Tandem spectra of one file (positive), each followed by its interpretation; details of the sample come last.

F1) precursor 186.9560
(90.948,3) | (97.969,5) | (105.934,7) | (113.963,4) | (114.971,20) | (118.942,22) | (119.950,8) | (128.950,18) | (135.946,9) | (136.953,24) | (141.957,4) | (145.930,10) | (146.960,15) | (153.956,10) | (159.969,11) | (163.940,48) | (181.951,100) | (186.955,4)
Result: Likely inorganic or metal-containing ion. (p = 0.80). It comes off at 624 s.

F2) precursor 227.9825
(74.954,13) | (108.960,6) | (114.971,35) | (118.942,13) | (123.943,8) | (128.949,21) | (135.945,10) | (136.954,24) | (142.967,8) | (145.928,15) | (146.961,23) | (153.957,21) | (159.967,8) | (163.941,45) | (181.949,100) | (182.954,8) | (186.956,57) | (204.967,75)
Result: Likely inorganic or metal-containing ion. (p = 0.80). It comes off at 624 s.

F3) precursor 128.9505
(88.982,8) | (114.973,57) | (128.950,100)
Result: Composition C2H3Cl2O2+; not identified further. This scan alone may not settle the call. It comes off at 625 s.

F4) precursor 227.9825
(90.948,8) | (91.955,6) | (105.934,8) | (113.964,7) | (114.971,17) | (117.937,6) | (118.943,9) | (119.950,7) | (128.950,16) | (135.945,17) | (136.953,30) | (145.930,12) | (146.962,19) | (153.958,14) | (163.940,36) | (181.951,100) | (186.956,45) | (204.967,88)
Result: Likely inorganic or metal-containing ion. (p = 0.80). It comes off at 625 s.

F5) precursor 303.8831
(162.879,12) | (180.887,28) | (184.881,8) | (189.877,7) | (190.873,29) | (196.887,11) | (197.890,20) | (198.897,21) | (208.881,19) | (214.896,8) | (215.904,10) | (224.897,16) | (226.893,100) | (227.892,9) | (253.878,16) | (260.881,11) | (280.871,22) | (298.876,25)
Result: Likely inorganic or metal-containing ion. (p = 0.80). It comes off at 626 s.

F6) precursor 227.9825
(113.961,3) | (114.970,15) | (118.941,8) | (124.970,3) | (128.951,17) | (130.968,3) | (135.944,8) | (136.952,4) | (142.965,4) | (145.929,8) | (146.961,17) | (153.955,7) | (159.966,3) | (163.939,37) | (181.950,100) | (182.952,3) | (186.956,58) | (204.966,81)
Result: Likely inorganic or metal-containing ion. (p = 0.80). It comes off at 626 s.

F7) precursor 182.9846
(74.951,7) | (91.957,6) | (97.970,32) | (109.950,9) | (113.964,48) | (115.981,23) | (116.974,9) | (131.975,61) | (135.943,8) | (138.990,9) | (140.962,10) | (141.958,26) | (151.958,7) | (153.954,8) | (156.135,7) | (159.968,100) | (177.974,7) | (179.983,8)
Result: Likely inorganic or metal-containing ion. (p = 0.80). It comes off at 627 s.

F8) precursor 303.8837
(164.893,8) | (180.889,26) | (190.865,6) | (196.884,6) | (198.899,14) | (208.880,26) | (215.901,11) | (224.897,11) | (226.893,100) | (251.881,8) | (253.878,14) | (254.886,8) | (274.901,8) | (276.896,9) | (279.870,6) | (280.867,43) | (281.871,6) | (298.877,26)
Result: Likely inorganic or metal-containing ion. (p = 0.65). It comes off at 627 s.

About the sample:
Organism: Homo sapiens
Acquired on: maXis
Preparation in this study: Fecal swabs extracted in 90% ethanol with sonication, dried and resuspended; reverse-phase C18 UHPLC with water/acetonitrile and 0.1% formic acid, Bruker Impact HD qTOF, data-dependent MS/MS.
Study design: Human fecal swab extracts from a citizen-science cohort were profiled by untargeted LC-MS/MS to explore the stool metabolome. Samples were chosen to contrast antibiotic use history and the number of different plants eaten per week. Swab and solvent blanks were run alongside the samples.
Extract: 90% ethanol
Material: feces (swab extract)
Title: AMG 500 09202016
Keywords: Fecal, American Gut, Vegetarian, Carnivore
